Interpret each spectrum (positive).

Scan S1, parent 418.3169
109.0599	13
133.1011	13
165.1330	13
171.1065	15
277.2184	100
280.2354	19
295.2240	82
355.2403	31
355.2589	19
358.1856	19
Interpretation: Small ions: 133.1011 C10H13+. It comes off at 26.3 min.

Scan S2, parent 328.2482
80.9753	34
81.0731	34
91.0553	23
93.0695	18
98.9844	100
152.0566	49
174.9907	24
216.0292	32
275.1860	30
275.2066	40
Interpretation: Small ions: 93.0695 C7H9+, 91.0553 C7H7+. It comes off at 26.5 min.

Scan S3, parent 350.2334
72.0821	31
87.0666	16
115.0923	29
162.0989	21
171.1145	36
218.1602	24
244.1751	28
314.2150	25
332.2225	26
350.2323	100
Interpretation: Precursor loses H2O to 332.2225. It comes off at 26.5 min.

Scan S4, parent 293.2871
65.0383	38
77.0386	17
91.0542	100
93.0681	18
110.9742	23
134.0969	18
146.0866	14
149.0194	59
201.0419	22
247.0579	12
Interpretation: Small ions: 91.0542 C7H7+, 77.0386 C6H5+, 65.0383 C5H5+. It comes off at 26.5 min.

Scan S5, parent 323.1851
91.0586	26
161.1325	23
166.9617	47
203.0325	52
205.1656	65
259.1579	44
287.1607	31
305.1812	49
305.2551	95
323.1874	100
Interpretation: Ion formula probably C18H27O5+. It comes off at 26.5 min.

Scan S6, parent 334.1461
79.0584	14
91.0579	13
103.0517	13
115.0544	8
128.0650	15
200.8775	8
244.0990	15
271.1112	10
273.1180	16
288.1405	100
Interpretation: Precursor loses CH2O2 to 288.1405. Small ions: 115.0544 C9H7+. It comes off at 26.5 min.

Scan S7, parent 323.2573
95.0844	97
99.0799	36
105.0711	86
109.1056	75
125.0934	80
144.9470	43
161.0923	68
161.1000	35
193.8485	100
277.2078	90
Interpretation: Ion formula probably C20H35O3+. This spectrum alone may not be enough to confirm it. It comes off at 26.7 min.

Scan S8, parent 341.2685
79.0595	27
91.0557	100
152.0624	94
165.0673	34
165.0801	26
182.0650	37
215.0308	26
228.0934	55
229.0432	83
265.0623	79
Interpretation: Unknown. It comes off at 26.7 min.

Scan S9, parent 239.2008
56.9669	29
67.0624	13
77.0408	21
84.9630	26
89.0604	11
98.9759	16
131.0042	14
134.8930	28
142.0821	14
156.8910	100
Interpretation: Small ions: 89.0604 C4H9O2+. It comes off at 26.7 min.

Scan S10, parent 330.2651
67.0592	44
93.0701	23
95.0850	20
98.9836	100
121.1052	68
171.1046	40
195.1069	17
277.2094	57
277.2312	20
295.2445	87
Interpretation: Ion formula probably C18H36NO4+. This spectrum alone may not be enough to confirm it. Some main peaks are unassigned, so the spectrum may be mixed. It comes off at 26.7 min.

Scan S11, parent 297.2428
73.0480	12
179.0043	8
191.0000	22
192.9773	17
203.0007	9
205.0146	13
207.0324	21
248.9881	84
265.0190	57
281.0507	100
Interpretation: Likely siloxane background ion. Confidence 0.95. It comes off at 26.7 min.

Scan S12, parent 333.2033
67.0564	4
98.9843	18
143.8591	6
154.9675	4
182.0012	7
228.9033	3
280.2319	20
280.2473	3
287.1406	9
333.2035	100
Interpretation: Ion formula probably C18H30NaO4+. Another ion of the same compound would help confirm this. It comes off at 26.9 min.

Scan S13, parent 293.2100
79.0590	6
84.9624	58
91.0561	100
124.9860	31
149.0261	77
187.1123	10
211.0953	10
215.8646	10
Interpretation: Ion formula probably C18H29O3+. Possibly formed in the source. It comes off at 26.9 min.

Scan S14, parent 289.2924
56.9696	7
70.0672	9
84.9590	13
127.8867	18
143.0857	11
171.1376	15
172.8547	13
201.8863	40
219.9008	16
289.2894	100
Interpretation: Ion formula probably C17H38NO2+. What was isolated is the M+1 isotope of that ion. It comes off at 27.0 min.

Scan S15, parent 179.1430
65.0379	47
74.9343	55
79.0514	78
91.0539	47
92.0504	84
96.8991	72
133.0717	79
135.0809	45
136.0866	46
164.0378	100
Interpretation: Likely formula C12H18O ([M+H]+, ion C12H19O+). Some main peaks are unassigned, so the spectrum may be mixed. It comes off at 27.2 min.

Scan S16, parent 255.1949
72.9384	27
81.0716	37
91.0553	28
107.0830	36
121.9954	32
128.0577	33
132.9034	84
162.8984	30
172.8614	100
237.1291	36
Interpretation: No confident match or formula. It comes off at 27.2 min.

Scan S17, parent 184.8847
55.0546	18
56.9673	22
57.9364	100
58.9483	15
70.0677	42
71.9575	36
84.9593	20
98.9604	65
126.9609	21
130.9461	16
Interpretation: Likely inorganic or metal-containing ion. Confidence 0.80. It comes off at 27.4 min.

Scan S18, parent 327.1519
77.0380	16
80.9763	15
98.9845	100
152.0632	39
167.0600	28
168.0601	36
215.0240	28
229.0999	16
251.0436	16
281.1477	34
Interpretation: Ion formula probably C18H20N3O3+. What was isolated is the M+1 isotope of that ion. It comes off at 27.4 min.

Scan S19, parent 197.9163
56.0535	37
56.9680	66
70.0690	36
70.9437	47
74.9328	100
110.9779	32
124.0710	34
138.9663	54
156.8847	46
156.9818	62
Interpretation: Unassigned. It comes off at 27.4 min.

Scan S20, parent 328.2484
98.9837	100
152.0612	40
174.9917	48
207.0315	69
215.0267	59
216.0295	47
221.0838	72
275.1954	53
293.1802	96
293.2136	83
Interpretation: Precursor loses H2O + NH3 to 293.2136. It comes off at 27.5 min.

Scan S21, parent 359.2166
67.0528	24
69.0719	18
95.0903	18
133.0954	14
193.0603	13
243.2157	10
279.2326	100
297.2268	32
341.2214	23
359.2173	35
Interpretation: No annotation. It comes off at 27.6 min.

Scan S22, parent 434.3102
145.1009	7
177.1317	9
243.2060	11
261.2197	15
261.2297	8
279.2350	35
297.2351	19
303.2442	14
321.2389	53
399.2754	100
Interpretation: Precursor loses H2O + NH3 to 399.2754. Small ions: 145.1009 C11H13+. It comes off at 27.7 min.

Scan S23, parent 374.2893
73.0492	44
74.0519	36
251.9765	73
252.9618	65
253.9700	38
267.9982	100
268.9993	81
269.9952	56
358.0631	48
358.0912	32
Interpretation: Ion formula probably C20H40NO5+. Some main peaks are unassigned, so the spectrum may be mixed. It comes off at 27.7 min.

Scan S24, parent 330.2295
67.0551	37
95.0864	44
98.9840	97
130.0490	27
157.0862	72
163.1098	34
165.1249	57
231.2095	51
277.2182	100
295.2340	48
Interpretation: Small ions: 95.0864 C7H11+, 67.0551 C5H7+. It comes off at 27.7 min.

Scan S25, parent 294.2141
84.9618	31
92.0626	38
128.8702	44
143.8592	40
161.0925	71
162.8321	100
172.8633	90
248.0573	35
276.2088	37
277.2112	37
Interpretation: No confident match or formula. It comes off at 27.9 min.

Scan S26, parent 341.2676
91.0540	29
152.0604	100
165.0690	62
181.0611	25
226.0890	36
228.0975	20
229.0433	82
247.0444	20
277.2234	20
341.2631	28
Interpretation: Small ions: 91.0540 C7H7+. It comes off at 28.0 min.

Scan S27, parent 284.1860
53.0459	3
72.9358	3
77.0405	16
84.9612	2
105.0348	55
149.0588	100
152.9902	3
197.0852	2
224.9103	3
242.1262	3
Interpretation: Ion formula probably C15H26NO4+. Another ion of the same compound would help confirm this. It comes off at 28.1 min.

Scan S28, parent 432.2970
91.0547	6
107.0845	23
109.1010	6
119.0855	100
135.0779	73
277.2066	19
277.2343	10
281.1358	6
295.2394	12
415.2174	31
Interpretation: Small ions: 119.0855 C9H11+, 109.1010 C8H13+, 91.0547 C7H7+. It comes off at 28.2 min.

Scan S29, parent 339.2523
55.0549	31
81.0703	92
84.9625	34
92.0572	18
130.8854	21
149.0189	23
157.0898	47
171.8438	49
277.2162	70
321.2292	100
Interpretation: Ion formula probably C20H35O4+. It comes off at 28.4 min.

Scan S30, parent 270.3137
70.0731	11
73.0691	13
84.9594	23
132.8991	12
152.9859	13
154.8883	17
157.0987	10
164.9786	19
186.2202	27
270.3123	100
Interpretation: Unknown. It comes off at 28.5 min.

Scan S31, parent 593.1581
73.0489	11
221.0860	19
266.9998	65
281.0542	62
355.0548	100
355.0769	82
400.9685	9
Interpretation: Likely siloxane background ion. Confidence 0.95. It comes off at 28.5 min.

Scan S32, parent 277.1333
156.8901	3
178.0673	4
205.0759	100	C14H9N2+ (C4H8O lost)
206.0829	75	C14H10N2+•
217.9871	6
234.0644	13
234.0840	49
235.0863	33	C15H11N2O+ (C3H6 lost)
235.1627	19
277.1347	86	C18H17N2O+ (precursor)
Interpretation: Ion formula probably C18H17N2O+. Confidence 0.88. It comes off at 28.5 min.

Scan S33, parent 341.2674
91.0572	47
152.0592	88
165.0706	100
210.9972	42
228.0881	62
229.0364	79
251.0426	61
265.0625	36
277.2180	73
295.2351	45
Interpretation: No annotation. It comes off at 28.7 min.

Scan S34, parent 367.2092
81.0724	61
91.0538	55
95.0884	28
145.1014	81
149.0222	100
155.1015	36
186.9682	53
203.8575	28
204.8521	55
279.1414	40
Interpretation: Small ions: 145.1014 C11H13+, 91.0538 C7H7+. It comes off at 28.8 min.

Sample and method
Source given for the study: vinegar
Instrument: Agilent 5977B,  TripleTOF5600
Run details: material: commercial vinegar
Dataset: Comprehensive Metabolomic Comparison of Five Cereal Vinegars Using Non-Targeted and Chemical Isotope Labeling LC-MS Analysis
